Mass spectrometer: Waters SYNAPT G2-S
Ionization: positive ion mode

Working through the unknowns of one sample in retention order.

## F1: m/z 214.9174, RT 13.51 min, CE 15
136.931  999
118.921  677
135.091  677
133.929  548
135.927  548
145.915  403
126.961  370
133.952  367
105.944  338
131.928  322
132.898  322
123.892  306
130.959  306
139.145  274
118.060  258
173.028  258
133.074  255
Likely inorganic or metal-containing ion. This scan alone may not settle the call.

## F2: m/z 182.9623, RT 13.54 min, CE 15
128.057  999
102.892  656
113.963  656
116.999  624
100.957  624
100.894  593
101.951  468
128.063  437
Likely inorganic or metal-containing ion. This scan alone may not settle the call.

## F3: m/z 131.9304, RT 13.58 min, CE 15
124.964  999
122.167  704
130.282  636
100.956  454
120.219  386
Likely inorganic or metal-containing ion. This scan alone may not settle the call.
